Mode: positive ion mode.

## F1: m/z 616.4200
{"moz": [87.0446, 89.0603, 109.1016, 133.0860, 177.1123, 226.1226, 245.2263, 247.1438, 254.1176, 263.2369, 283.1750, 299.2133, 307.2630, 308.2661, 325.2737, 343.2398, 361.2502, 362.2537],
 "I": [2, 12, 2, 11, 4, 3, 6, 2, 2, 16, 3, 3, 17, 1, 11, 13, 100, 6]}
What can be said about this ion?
Low-mass fragments fit 133.0860 C6H13O3+, 89.0603 C4H9O2+. No confident formula. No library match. Retention time: 3033 s.

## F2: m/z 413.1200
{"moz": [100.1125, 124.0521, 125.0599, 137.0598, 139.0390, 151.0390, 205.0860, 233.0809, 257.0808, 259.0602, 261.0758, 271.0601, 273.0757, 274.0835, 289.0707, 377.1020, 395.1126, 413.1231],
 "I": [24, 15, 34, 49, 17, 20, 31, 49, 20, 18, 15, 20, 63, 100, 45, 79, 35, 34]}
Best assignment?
Low-mass fragments fit 151.0390 C8H7O3+, 139.0390 C7H7O3+, 125.0599 C7H9O2+, 100.1125 C6H14N+. No confident formula. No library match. Retention time: 2961 s.

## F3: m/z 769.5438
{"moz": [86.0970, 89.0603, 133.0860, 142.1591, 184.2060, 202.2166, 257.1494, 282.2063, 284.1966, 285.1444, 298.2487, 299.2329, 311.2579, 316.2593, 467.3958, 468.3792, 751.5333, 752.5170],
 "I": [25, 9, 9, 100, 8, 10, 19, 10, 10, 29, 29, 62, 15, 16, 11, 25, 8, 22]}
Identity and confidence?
Low-mass fragments fit 142.1591 C9H20N+, 133.0860 C6H13O3+, 89.0603 C4H9O2+, 86.0970 C5H12N+. No confident formula. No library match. Retention time: 3002 s.

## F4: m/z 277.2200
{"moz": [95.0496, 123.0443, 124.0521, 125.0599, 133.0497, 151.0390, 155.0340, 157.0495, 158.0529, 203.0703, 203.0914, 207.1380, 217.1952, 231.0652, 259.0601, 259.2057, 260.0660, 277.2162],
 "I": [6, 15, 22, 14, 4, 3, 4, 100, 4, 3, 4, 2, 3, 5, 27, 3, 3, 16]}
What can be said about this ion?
No confident formula. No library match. Retention time: 2969 s.

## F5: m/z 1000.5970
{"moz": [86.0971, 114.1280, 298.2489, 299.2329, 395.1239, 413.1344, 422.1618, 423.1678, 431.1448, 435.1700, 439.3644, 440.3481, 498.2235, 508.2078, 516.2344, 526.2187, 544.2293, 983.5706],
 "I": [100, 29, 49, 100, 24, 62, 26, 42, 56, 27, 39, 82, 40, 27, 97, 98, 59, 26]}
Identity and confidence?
Low-mass fragments fit 114.1280 C7H16N+, 86.0971 C5H12N+. No confident formula. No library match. Retention time: 2943 s.

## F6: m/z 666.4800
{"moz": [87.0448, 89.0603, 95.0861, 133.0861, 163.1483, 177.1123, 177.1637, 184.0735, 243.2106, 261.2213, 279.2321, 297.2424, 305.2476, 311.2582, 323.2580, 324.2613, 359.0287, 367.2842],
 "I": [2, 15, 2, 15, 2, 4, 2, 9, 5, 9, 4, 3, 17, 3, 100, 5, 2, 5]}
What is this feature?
Best ion formula, uncertain: C34H68NO11+. (p = 0.74). Retention time: 2993 s.
Ranked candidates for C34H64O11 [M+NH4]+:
  O=CCCCCCCCC=CCCCCCCCC(=O)OCCOCCOCCOCCOCCOCCOCCOCCO (in silico): 7%
  CCCCCC1OC1CC=CCCCCCCCC(=O)OCCOCCOCCOCCOCCOCCOCCOCCO (in silico): 4%
  something else: 89%
Annotated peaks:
  89.0603 C4H9O2+
  133.0861 C6H13O3+
  177.1123 C8H17O4+
  243.2106 C18H27+
  261.2213 C18H29O+
  279.2321 C18H31O2+
  305.2476 C20H33O2+
  323.2580 C20H35O3+

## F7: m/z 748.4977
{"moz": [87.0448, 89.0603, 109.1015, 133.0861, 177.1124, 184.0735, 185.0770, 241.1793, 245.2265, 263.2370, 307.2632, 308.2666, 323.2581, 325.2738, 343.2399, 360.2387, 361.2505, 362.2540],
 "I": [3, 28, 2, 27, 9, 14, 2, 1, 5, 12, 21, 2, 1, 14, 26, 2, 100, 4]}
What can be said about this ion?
Low-mass fragments fit 133.0861 C6H13O3+, 89.0603 C4H9O2+. No confident formula. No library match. Retention time: 3027 s.

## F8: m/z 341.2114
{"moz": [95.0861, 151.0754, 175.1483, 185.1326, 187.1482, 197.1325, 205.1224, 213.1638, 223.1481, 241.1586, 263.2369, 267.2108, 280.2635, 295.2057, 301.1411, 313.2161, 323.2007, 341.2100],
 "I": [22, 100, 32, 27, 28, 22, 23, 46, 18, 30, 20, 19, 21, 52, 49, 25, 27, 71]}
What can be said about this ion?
Neutral losses: H2O to 323.2007, CH2O2 to 295.2057, C2H2O3 to 267.2108. Low-mass fragments fit 95.0861 C7H11+. No confident formula. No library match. Retention time: 3013 s.

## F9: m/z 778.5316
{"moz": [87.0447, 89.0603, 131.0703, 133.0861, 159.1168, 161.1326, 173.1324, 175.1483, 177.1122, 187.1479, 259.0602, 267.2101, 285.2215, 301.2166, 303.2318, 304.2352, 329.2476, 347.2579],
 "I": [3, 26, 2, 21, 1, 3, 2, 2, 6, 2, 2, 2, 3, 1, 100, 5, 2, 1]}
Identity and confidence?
Low-mass fragments fit 133.0861 C6H13O3+, 89.0603 C4H9O2+. No confident formula. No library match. Retention time: 3039 s.

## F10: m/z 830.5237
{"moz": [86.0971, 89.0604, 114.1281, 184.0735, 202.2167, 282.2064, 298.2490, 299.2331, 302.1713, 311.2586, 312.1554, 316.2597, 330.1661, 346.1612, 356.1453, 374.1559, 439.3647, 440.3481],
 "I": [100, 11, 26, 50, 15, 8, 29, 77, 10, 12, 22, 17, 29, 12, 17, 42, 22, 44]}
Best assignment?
Low-mass fragments fit 114.1281 C7H16N+, 89.0604 C4H9O2+, 86.0971 C5H12N+. No confident formula. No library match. Retention time: 3037 s.

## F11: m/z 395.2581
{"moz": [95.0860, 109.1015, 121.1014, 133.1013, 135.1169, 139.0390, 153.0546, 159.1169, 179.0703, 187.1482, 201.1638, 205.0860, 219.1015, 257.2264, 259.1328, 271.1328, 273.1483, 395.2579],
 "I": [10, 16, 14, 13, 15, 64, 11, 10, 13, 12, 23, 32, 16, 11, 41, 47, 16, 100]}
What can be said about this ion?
Best ion formula, uncertain: C26H35O3+. (p = 0.81). Retention time: 3066 s.
Annotated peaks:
  95.0860 C7H11+
  109.1015 C8H13+
  121.1014 C9H13+
  133.1013 C10H13+
  135.1169 C10H15+
  139.0390 C7H7O3+
  153.0546 C8H9O3+
  159.1169 C12H15+
  179.0703 C10H11O3+
  187.1482 C14H19+
  201.1638 C15H21+ loss of C11H14O3
  205.0860 C12H13O3+ loss of C14H22
  219.1015 C13H15O3+ loss of C13H20
  257.2264 C19H29+ loss of C7H6O3
  259.1328 C16H19O3+ loss of C10H16
  395.2579 precursor

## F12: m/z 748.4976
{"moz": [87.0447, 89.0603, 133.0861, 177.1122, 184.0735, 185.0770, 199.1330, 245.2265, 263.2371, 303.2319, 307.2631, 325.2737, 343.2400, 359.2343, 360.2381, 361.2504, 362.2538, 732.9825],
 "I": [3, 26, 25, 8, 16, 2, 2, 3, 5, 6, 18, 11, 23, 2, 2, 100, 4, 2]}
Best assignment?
Low-mass fragments fit 133.0861 C6H13O3+, 89.0603 C4H9O2+. No confident formula. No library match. Retention time: 3061 s.

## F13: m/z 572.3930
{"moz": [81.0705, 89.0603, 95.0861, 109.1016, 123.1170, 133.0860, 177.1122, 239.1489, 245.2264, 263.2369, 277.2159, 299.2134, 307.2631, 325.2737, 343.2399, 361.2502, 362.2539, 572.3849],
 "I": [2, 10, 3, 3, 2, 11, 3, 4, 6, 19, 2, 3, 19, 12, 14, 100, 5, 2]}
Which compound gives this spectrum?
Low-mass fragments fit 133.0860 C6H13O3+, 89.0603 C4H9O2+. No confident formula. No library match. Retention time: 3045 s.

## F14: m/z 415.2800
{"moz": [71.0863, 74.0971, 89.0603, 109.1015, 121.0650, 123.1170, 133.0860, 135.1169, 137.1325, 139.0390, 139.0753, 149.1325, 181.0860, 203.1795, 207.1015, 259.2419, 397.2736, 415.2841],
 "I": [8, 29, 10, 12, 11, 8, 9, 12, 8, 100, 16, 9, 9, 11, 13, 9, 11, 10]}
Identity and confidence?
Low-mass fragments fit 149.1325 C11H17+, 137.1325 C10H17+, 135.1169 C10H15+, 133.0860 C6H13O3+, 123.1170 C9H15+, 121.0650 C8H9O+, 109.1015 C8H13+, 89.0603 C4H9O2+, 74.0971 C4H12N+, 71.0863 C5H11+. No confident formula. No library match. Retention time: 2947 s.

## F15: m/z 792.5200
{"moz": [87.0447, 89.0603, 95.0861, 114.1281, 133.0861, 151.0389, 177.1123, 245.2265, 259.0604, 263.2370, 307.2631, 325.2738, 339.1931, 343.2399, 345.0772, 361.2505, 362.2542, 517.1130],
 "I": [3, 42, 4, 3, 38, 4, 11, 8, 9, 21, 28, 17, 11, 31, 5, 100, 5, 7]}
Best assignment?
Low-mass fragments fit 133.0861 C6H13O3+, 89.0603 C4H9O2+. No confident formula. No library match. Retention time: 2991 s.

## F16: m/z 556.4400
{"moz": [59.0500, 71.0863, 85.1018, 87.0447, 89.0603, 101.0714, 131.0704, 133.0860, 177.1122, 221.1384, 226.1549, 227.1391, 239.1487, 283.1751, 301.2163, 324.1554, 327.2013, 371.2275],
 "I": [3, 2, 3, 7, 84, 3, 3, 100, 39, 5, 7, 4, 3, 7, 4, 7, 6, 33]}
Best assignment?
[M+NH4]+ of C28H58O9; probably Octaethylene glycol monododecyl ether, CCCCCCCCCCCCOCCOCCOCCOCCOCCOCCOCCOCCO or a near isomer. Class: Organooxygen compounds. (p = 0.73). Retention time: 2965 s.
Ranked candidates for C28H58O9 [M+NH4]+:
  Octaethylene glycol monododecyl ether, CCCCCCCCCCCCOCCOCCOCCOCCOCCOCCOCCOCCO: 73%
  something else: 27%
Annotated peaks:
  87.0447 C4H7O2+
  89.0603 C4H9O2+
  133.0860 C6H13O3+
  177.1122 C8H17O4+
  221.1384 C10H21O5+
  283.1751 C12H27O7+
  301.2163 C20H29O2+
  327.2013 C14H31O8+
  371.2275 C16H35O9+ loss of C12H27N

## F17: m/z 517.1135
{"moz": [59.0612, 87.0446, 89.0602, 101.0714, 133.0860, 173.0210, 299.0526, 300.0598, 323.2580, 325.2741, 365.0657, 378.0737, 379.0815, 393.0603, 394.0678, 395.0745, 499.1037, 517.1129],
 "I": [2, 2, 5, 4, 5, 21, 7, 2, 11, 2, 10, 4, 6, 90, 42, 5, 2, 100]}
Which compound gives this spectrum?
C28H21O10+; most likely C28H20O10 as [M+H]+. No structure assigned. Retention time: 3032 s.

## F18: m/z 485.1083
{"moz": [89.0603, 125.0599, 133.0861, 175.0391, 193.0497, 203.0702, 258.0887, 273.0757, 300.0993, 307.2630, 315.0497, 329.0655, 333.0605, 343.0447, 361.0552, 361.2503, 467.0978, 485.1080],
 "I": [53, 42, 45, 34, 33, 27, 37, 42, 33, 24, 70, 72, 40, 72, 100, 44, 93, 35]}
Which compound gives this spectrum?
C24H21O11+; most likely C24H20O11 as [M+H]+. No structure assigned. (p = 0.95). Retention time: 3022 s.
Annotated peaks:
  89.0603 C4H9O2+
  125.0599 C7H9O2+
  175.0391 C10H7O3+
  193.0497 C10H9O4+
  203.0702 C12H11O3+
  258.0887 C15H14O4+•
  273.0757 C15H13O5+
  300.0993 C17H16O5+•
  329.0655 C17H13O7+ loss of C7H8O4
  333.0605 C16H13O8+ loss of C8H8O3
  343.0447 C17H11O8+ loss of C7H10O3
  467.0978 C24H19O10+ loss of H2O
  485.1080 precursor

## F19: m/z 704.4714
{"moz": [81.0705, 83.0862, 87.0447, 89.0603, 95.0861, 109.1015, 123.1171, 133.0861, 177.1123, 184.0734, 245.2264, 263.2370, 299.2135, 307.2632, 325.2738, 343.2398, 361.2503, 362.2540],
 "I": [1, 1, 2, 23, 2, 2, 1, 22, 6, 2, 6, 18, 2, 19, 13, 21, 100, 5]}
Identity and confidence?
Low-mass fragments fit 133.0861 C6H13O3+, 89.0603 C4H9O2+. Ranked ion formulas (unconfirmed): C33H71NO12P+ (score 0.27, explains 96%). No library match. Retention time: 3017 s.

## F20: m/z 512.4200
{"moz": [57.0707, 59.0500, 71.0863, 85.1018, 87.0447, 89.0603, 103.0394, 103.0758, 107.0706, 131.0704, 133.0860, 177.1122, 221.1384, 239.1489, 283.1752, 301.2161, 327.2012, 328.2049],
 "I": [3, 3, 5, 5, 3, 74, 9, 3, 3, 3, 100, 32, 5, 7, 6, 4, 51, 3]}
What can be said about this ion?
Low-mass fragments fit 133.0860 C6H13O3+, 103.0394 C4H7O3+, 89.0603 C4H9O2+, 85.1018 C6H13+. No confident formula. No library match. Retention time: 2981 s.

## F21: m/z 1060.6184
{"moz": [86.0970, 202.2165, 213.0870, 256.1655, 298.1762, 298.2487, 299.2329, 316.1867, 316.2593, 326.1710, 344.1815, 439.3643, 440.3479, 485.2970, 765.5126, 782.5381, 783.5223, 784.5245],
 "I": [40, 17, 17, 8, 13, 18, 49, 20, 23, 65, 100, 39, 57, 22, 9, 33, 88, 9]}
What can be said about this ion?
Low-mass fragments fit 86.0970 C5H12N+. No confident formula. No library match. Retention time: 3053 s.

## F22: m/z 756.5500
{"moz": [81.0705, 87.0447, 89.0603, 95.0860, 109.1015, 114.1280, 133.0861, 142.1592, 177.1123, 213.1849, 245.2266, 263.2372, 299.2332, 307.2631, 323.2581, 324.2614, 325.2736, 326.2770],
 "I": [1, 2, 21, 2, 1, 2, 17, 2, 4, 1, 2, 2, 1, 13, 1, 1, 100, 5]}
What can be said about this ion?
Low-mass fragments fit 133.0861 C6H13O3+, 89.0603 C4H9O2+. No confident formula. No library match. Retention time: 3037 s.

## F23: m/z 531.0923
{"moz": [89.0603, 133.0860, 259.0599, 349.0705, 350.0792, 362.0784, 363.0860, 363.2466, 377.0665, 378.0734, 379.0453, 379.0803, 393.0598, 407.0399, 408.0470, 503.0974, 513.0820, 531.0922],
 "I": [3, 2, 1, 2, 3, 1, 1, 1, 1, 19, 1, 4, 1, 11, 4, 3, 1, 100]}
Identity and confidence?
C28H19O11+; most likely C28H18O11 as [M+H]+. No structure assigned. (p = 0.80). Retention time: 2970 s.
Annotated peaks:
  350.0792 C20H14O6+•
  377.0665 C21H13O7+ loss of C7H6O4
  378.0734 C21H14O7+•
  379.0453 C20H11O8+ loss of C8H8O3
  407.0399 C21H11O9+ loss of C7H8O2
  503.0974 C27H19O10+ loss of CO
  513.0820 C28H17O10+ loss of H2O
  531.0922 precursor

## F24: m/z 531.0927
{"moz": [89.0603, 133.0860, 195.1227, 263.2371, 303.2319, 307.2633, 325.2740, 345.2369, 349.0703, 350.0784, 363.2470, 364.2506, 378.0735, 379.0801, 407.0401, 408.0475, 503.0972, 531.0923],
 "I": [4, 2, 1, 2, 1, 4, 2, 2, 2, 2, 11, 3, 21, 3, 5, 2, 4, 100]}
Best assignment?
C28H19O11+; most likely C28H18O11 as [M+H]+. No structure assigned. Retention time: 3052 s.

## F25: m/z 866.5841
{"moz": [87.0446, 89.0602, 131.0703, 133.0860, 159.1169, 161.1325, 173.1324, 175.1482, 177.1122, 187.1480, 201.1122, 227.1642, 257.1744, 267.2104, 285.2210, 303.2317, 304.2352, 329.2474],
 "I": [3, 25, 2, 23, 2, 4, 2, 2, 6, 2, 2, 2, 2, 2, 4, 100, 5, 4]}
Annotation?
Low-mass fragments fit 133.0860 C6H13O3+, 89.0602 C4H9O2+. No confident formula. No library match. Retention time: 3061 s.

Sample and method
Sample origin: Aspergillus nidulans
Instrument: Q Exactive
Preparation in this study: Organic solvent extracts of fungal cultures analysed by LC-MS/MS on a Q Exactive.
Extract: organic solvent extract
Genotype: rpdA knockdown
Strain: FGSC A4
Title: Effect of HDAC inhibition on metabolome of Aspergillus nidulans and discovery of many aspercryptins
